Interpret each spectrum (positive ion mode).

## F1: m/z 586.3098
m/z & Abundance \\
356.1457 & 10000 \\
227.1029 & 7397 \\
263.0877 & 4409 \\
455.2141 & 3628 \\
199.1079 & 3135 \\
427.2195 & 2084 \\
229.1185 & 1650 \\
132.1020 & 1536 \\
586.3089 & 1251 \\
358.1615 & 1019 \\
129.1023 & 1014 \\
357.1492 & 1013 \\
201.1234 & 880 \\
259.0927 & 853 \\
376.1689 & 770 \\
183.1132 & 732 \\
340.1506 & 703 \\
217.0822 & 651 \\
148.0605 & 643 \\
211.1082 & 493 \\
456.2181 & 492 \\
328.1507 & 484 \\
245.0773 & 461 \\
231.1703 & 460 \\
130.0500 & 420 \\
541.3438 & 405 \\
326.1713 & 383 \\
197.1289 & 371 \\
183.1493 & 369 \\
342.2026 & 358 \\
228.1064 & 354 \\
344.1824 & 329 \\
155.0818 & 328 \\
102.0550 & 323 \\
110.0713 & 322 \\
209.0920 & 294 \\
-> Peaks explained: 356.1457 C15H22N3O7+, 227.1029 C10H15N2O4+. Ion C26H44N5O10+, likely [M+H]+ of C26H43N5O10; structure open. Confidence 0.85. RT 2.4 min.

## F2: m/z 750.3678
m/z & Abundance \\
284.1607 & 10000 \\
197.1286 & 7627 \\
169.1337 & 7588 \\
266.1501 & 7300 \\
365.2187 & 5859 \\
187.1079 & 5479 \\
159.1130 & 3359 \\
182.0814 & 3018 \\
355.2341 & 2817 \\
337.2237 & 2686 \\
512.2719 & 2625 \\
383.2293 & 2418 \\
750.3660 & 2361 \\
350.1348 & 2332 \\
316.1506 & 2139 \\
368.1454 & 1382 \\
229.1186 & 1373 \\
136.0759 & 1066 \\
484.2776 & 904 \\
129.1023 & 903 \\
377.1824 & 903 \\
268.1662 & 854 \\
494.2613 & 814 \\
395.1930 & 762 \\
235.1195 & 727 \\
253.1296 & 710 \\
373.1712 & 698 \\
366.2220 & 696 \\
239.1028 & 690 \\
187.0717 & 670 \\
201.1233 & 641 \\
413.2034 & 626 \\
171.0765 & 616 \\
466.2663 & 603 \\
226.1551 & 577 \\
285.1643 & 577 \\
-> Low-mass fragments fit 169.1337 C9H17N2O+, 159.1130 C7H15N2O2+, 136.0759 C8H10NO+. No confident formula. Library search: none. RT 2.5 min.

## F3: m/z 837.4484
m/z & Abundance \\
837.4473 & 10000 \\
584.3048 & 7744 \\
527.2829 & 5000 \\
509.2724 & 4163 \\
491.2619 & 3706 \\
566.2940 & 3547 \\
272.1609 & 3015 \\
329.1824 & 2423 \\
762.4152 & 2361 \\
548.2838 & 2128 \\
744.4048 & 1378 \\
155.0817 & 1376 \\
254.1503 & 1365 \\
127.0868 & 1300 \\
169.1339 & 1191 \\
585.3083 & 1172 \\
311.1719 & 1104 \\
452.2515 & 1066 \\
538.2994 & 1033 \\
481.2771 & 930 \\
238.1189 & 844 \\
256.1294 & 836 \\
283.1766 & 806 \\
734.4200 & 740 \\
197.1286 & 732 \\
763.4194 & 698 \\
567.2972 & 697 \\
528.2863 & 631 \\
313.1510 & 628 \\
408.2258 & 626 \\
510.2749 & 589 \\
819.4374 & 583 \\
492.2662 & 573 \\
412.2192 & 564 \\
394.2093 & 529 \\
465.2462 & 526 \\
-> Neutral losses: C2H5NO2 to 762.4152. Low-mass fragments fit 169.1339 C9H17N2O+, 155.0817 C7H11N2O2+, 127.0868 C6H11N2O+. No confident formula. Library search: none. RT 2.3 min.

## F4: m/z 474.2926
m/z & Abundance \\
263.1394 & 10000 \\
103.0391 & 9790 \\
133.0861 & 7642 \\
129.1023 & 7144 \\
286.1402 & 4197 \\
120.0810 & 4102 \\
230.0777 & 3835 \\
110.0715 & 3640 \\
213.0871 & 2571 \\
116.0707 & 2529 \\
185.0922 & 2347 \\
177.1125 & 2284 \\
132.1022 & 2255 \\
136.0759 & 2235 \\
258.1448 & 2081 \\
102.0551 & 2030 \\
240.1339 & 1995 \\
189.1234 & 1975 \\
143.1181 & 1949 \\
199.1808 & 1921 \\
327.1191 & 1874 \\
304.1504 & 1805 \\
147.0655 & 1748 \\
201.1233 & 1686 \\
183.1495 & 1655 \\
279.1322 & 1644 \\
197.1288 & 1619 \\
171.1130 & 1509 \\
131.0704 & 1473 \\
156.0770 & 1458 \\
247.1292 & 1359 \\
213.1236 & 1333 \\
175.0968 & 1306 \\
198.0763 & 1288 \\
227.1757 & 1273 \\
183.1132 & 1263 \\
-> Ion C21H40N5O7+, likely [M+H]+ of C21H39N5O7; structure open. A better scan would help confirm this. Confidence 0.90. RT 2.5 min.

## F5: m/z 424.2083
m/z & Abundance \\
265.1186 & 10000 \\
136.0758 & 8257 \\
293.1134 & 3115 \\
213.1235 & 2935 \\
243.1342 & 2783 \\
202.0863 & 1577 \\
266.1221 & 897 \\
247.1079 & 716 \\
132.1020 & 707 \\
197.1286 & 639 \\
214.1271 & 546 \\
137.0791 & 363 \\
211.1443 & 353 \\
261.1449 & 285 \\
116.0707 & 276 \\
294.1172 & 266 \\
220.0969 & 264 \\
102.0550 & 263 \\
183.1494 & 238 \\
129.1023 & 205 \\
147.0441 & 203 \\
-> [M+H]+ of C20H29N3O7; a weak lead is Tyr-Leu-Glu, CC(C)CC(NC(=O)C(N)Cc1ccc(O)cc1)C(=O)NC(CCC(=O)O)C(=O)O or something close to it. Confidence 0.51. RT 2.5 min.

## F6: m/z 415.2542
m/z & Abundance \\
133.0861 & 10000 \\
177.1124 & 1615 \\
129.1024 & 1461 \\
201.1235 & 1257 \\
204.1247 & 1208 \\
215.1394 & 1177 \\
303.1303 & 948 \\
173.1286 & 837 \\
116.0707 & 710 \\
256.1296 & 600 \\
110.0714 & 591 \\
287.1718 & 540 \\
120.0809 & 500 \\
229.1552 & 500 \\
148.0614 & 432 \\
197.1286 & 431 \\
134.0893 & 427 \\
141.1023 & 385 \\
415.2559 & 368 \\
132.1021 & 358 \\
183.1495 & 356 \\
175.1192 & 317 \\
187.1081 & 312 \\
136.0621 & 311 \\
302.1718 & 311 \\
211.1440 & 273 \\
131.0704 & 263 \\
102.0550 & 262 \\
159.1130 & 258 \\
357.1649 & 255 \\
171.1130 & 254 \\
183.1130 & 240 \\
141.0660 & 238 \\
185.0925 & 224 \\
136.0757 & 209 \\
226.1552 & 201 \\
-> Ion formula probably C19H35N4O6+. A better scan would help confirm this. Confidence 0.71. RT 2.4 min.
Ranked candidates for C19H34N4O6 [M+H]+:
- CC(C)C(NC(=O)C(NC(=O)C1CCCN1C(=O)C(N)C(C)O)C(C)C)C(=O)O (in silico): 0.11
- something else: 0.89

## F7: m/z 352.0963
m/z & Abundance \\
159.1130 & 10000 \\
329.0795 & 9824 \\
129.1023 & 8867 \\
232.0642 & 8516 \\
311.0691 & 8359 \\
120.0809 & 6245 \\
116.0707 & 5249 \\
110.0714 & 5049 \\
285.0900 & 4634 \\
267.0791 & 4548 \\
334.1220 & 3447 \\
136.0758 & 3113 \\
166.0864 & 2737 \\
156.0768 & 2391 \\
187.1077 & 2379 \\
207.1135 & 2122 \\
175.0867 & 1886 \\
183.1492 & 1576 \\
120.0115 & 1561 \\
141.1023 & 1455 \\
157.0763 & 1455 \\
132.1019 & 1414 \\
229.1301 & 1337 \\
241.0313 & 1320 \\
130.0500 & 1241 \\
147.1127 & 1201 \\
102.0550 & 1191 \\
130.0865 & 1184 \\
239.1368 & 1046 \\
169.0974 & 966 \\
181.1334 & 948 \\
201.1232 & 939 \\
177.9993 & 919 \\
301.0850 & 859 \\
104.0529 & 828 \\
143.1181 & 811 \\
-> Ion formula probably C15H18N3O5S+. This ion alone may not settle the call. Confidence 0.59. RT 2.3 min.

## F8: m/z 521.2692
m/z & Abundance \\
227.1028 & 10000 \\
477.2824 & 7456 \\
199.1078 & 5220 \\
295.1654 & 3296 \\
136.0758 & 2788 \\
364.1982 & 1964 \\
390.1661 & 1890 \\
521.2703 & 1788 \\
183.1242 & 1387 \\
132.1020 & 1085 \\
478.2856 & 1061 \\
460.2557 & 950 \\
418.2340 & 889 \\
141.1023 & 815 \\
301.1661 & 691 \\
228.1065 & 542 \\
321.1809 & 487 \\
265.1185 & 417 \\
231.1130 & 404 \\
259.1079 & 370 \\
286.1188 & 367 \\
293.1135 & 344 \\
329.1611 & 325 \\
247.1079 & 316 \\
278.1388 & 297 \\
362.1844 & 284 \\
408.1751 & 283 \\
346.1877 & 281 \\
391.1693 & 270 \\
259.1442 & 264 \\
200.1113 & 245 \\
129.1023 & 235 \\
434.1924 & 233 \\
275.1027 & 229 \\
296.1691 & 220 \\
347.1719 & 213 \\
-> Ion formula probably C23H41N2O11+. A better scan would help confirm this. Confidence 0.53. RT 2.5 min.

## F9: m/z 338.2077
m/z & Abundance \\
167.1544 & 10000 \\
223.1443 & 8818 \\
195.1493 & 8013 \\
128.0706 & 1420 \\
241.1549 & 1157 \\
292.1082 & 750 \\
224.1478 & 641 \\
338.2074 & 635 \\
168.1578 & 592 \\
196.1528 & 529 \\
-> Fragment formulas: 223.1443 C12H19N2O2+, 167.1544 C10H19N2+. Ion C17H28N3O4+, likely [M+H]+ of C17H27N3O4; structure open. Class: Carboxylic acids and derivatives. Confidence 0.89. RT 2.5 min.

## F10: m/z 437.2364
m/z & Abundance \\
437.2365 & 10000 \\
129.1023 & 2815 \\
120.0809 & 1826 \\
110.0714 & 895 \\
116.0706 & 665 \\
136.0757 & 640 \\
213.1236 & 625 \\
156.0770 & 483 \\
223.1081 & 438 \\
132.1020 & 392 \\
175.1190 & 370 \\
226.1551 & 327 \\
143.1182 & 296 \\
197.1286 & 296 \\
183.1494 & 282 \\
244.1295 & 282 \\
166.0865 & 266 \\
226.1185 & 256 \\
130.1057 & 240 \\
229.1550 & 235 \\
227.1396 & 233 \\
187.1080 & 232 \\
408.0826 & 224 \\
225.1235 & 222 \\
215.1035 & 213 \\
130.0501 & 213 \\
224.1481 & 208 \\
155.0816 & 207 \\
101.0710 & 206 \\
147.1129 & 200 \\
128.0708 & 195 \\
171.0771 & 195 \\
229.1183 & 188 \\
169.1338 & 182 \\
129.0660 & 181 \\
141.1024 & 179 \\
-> Low-mass fragments fit 120.0809 C8H10N+, 116.0706 C5H10NO2+, 110.0714 C5H8N3+. Commonly read as 120.0809 (phenylalanine immonium), 110.0714 (histidine immonium), though other structures fit. No confident formula. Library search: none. RT 2.4 min.

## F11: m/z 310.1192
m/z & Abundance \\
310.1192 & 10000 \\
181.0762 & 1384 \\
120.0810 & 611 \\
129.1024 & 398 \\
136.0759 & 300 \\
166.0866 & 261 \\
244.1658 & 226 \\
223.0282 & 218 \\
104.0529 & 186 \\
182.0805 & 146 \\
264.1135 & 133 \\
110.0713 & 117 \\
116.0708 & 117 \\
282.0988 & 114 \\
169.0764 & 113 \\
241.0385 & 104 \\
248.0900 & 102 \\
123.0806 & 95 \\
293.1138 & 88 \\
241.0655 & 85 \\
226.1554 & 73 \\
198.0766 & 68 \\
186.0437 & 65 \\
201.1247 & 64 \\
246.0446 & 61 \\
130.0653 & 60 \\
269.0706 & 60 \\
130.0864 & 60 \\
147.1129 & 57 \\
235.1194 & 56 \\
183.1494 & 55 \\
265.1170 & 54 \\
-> Neutral losses: C5H7NO3 to 181.0762. Ion formula probably C17H16N3O3+. A better scan would help confirm this. Confidence 0.75. RT 2.4 min.

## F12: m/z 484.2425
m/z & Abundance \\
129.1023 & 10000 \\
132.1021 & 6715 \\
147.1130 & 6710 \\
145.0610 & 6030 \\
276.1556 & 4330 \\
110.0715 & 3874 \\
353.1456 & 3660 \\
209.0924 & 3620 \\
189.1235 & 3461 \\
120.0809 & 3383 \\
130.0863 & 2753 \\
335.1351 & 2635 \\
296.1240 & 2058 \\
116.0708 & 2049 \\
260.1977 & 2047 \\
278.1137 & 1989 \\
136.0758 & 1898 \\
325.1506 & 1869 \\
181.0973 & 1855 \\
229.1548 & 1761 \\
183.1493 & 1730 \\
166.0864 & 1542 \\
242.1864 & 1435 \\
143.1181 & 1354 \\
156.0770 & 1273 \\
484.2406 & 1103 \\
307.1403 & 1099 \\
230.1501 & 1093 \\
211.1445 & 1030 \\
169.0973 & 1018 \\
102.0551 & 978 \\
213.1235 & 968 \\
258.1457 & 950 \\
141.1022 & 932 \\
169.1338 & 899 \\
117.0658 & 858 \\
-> Ion formula probably C21H34N5O8+. A better scan would help confirm this. Confidence 0.73. RT 2.5 min.

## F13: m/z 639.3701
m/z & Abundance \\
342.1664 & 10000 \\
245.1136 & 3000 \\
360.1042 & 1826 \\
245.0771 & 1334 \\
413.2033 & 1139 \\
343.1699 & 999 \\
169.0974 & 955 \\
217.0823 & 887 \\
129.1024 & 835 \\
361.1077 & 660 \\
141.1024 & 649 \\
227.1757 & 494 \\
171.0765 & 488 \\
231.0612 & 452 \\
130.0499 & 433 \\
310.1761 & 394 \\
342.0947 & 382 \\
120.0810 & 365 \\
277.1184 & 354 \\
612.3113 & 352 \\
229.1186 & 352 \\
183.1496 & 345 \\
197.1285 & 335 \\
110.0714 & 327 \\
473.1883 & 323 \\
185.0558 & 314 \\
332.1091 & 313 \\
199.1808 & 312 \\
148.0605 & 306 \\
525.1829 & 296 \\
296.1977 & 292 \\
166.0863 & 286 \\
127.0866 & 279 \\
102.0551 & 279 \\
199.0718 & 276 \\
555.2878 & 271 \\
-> Fragment formulas: 413.2033 C18H29N4O7+, 360.1042 C13H18N3O9+, 342.1664 C15H24N3O6+, 245.1136 C10H17N2O5+, 245.0771 C9H13N2O6+, 169.0974 C8H13N2O2+. Ion C30H51N6O9+, likely [M+H]+ of C30H50N6O9; structure open. Confidence 0.86. RT 2.4 min.

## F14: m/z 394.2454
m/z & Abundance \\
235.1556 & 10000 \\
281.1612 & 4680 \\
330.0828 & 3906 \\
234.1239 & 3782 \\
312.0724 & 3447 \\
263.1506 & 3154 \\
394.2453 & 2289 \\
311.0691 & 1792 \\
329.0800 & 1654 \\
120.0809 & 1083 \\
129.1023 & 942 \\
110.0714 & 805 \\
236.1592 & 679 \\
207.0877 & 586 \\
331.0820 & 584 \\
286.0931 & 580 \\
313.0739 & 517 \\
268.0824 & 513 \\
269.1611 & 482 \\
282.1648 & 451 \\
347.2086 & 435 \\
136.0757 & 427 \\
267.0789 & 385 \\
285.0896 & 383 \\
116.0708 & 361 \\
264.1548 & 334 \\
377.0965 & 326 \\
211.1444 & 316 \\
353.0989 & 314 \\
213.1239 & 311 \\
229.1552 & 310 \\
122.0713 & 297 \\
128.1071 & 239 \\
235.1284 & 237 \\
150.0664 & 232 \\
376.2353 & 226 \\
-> Low-mass fragments fit 120.0809 C8H10N+, 110.0714 C5H8N3+. No confident formula. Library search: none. RT 2.5 min.

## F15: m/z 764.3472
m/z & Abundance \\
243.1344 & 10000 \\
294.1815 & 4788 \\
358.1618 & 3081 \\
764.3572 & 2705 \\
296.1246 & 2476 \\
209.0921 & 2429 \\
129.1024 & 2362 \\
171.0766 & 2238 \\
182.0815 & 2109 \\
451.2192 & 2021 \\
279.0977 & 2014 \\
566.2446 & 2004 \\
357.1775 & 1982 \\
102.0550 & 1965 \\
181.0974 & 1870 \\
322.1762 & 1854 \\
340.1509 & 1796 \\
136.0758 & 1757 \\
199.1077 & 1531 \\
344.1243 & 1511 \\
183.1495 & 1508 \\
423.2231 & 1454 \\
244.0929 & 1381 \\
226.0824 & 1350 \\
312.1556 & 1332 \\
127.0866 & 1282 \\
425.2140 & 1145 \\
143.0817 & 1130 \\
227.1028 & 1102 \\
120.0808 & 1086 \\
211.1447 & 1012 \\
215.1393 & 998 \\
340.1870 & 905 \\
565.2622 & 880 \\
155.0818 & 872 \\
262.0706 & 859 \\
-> Low-mass fragments fit 171.0766 C7H11N2O3+, 136.0758 C8H10NO+, 102.0550 C4H8NO2+. Commonly read as 136.0758 (tyrosine immonium), though other structures fit. No confident formula. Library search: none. RT 2.3 min.

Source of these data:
Organism: Pseudomonas sp. GV021
MS platform: Q Exactive
Preparation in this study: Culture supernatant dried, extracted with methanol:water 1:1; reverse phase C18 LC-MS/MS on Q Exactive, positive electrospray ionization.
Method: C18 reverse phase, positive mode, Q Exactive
Strain: Pseudomonas sp. GV021
Material: culture supernatant
Extract: methanol-water (1:1)
Medium: R2A
Title: Populus trees 153 microbial isolates
